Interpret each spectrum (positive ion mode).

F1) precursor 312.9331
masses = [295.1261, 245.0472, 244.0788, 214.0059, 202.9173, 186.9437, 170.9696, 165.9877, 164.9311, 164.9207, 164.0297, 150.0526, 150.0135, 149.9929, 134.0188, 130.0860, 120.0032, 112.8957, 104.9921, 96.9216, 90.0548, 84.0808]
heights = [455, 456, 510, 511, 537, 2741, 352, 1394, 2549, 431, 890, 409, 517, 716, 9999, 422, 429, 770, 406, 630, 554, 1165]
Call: Low-mass fragments fit 90.0548 C3H8NO2+, 84.0808 C5H10N+. RT = 15 s

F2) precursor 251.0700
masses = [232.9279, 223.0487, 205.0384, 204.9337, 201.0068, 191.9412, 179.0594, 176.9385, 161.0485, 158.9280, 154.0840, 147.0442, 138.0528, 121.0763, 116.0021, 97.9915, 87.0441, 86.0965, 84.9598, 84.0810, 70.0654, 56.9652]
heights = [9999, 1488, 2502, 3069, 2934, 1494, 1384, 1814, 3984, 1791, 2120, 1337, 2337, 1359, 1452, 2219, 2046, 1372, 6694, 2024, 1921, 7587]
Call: Low-mass fragments fit 121.0763 C7H9N2+, 87.0441 C4H7O2+, 86.0965 C5H12N+, 84.0810 C5H10N+, 70.0654 C4H8N+. RT = 63 s

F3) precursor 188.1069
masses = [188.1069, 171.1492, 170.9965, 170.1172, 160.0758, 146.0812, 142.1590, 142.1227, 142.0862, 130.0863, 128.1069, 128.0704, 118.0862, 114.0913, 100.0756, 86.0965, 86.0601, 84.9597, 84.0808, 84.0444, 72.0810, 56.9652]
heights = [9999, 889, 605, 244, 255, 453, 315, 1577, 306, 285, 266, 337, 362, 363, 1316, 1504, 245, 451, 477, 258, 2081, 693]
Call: Neutral losses: C2H4 to 160.0758. Best ion formula, uncertain: C12H14NO+. RT = 28 s

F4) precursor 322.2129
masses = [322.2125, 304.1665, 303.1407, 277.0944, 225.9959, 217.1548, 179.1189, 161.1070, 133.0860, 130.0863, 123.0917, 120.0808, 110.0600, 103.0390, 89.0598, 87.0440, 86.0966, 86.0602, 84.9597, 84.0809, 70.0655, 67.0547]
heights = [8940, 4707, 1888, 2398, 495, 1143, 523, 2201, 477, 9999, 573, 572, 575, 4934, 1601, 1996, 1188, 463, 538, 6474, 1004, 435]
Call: Low-mass fragments fit 161.1070 C10H13N2+, 130.0863 C6H12NO2+, 103.0390 C4H7O3+, 89.0598 C4H9O2+, 87.0440 C4H7O2+, 86.0966 C5H12N+, 84.0809 C5H10N+, 70.0655 C4H8N+. RT = 120 s

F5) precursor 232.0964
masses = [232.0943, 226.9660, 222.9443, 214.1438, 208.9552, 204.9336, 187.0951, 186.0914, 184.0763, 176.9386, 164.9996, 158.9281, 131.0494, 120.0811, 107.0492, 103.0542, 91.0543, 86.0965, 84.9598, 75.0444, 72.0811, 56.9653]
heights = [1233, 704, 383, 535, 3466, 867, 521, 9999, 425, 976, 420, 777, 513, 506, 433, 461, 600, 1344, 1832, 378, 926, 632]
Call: Neutral losses: CH2O2 to 186.0914. Composition C13H14NO3+; not identified further. A better scan would help confirm this. Confidence 0.96. RT = 167 s.
Candidates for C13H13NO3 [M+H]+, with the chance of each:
- O=C(O)C(Cc1ccccc1)N1CC=CC1=O (in silico): 12%
- 2-(furan-2-ylamino)-3-phenylpropanoic acid, O=C(O)C(Cc1ccccc1)Nc1ccco1: 9%
- none of these: 79%

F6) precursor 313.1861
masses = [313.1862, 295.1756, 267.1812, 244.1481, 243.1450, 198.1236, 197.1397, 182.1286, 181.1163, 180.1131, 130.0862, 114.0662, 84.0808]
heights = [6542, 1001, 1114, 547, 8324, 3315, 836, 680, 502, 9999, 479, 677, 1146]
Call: Neutral losses: H2O to 295.1756, CH2O2 to 267.1812. Ion C14H25N4O4+, likely [M+H]+ of C14H24N4O4; structure open. Likely class: Carboxylic acids and derivatives. Confidence 0.74. RT = 30 s

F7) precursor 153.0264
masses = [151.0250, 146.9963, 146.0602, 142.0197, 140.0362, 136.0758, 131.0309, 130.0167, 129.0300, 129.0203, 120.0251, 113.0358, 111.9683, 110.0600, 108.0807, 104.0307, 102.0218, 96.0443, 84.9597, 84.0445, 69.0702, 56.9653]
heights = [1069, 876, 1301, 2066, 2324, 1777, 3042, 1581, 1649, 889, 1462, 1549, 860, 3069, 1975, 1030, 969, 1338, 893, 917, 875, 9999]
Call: Low-mass fragments fit 84.0445 C4H6NO+. RT = 40 s

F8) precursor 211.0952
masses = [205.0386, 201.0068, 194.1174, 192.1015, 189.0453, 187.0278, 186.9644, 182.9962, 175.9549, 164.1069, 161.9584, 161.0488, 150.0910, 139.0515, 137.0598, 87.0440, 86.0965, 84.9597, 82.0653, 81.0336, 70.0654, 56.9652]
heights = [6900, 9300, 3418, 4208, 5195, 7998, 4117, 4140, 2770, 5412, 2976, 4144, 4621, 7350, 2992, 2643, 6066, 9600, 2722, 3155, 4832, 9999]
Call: Low-mass fragments fit 87.0440 C4H7O2+, 82.0653 C5H8N+, 81.0336 C5H5O+, 70.0654 C4H8N+. RT = 45 s

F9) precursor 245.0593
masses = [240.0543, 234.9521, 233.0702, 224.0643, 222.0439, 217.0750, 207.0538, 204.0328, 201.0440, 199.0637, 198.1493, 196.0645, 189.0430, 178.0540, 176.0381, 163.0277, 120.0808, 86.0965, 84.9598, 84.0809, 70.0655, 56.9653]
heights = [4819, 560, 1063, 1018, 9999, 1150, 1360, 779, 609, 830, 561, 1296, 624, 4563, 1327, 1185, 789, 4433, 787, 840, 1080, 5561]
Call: Likely calcium adduct ion: CaC11H13N2O2+. Confidence 0.53. RT = 154 s

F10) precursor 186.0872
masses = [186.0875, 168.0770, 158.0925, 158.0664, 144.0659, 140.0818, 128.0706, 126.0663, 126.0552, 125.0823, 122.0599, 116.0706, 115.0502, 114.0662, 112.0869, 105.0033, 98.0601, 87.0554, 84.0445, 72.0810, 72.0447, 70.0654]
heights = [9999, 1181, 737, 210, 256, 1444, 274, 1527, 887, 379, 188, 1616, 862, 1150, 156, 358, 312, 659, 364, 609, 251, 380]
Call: Neutral losses: H2O to 168.0770, CO to 158.0925, CH2O2 to 140.0818, C2H4O2 to 126.0663. Composition C7H12N3O3+; not identified further. A better scan would help confirm this. Confidence 0.94. RT = 20 s

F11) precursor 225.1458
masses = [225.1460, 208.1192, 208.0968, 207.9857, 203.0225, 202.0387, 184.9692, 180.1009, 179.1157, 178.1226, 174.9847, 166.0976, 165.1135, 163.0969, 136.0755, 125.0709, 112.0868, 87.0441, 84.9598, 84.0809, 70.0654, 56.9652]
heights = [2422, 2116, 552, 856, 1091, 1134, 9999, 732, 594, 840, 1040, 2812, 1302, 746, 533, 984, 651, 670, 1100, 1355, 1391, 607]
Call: Neutral losses: NH3 to 208.1192. Low-mass fragments fit 165.1135 C8H13N4+, 112.0868 C5H10N3+, 87.0441 C4H7O2+. RT = 34 s

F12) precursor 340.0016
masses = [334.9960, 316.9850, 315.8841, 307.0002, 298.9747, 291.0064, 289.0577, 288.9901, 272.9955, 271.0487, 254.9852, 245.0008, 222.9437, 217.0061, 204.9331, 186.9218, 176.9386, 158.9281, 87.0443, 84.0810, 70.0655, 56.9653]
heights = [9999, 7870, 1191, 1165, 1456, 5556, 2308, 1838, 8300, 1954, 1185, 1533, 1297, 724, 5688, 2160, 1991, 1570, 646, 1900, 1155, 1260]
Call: Low-mass fragments fit 87.0443 C4H7O2+, 84.0810 C5H10N+, 70.0655 C4H8N+. RT = 59 s

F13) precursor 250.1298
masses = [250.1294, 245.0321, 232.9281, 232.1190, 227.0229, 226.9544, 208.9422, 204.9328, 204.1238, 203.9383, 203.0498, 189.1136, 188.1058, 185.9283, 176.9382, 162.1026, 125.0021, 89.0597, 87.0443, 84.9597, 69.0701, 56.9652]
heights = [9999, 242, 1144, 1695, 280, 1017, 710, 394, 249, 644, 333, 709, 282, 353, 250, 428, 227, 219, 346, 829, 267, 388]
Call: Neutral losses: H2O to 232.1190, CH2O2 to 204.1238. Best ion formula, uncertain: C10H20NO6+. This ion alone may not settle the call. RT = 95 s

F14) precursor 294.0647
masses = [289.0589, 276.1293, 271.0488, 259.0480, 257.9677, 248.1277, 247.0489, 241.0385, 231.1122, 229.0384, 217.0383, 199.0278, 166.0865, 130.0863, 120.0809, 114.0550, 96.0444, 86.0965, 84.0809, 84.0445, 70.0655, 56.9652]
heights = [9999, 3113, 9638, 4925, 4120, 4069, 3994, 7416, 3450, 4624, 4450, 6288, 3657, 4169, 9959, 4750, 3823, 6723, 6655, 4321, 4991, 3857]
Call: Low-mass fragments fit 130.0863 C6H12NO2+, 120.0809 C8H10N+, 114.0550 C5H8NO2+, 96.0444 C5H6NO+, 86.0965 C5H12N+, 84.0809 C5H10N+, 84.0445 C4H6NO+, 70.0655 C4H8N+. RT = 62 s

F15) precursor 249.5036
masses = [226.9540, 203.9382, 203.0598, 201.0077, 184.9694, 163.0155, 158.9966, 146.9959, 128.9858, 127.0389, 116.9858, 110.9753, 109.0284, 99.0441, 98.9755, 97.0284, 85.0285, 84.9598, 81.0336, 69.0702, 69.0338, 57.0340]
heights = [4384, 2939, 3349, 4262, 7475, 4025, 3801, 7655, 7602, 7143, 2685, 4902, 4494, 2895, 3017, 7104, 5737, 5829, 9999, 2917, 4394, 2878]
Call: Unknown. RT = 131 s

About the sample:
Species: Homo sapiens
Mass spectrometer: Q Exactive
Study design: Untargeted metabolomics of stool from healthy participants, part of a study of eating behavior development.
Method: C18 RP-UHPLC, Q Exactive, positive mode
Material: stool
Clinical group: healthy
Extract: ethanol-water (9:1)
Data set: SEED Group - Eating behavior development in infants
